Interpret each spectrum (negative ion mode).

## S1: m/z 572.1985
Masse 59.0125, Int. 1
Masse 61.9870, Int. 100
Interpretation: Best ion formula, uncertain: C25H34NO14-. Energy setting: 27.5.

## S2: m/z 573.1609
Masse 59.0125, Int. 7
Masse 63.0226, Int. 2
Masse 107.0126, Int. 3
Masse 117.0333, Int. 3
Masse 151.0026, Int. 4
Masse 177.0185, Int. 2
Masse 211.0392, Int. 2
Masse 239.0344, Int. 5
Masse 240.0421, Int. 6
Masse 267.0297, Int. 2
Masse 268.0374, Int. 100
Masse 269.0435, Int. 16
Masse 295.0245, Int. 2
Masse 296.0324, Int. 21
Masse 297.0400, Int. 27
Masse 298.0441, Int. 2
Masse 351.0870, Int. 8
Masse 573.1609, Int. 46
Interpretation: Ion C28H29O13-, likely [M-H]- of C28H30O13; structure open. Estimated probability 0.89. Energy setting: 27.5.
Peak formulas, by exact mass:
- 268.0374: C15H8O5-•
- 297.0400: C16H9O6-
- 351.0870: C20H15O6-
- 573.1609: C28H29O13- precursor

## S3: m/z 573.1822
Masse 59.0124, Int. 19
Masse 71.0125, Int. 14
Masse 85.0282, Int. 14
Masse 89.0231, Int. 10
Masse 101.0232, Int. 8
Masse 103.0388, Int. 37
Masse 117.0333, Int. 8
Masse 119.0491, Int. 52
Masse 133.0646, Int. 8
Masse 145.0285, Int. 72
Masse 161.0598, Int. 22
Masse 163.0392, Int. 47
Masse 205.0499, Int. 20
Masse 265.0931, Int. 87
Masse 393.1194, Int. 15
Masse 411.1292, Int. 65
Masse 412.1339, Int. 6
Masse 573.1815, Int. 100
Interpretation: Mass differences fit C6H10O5 to 411.1292, C6H12O6 to 393.1194. Energy setting: 27.5.

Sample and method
Organism listed for the study: Citrus trifoliata
Mass spectrometer: Q Exactive
Project: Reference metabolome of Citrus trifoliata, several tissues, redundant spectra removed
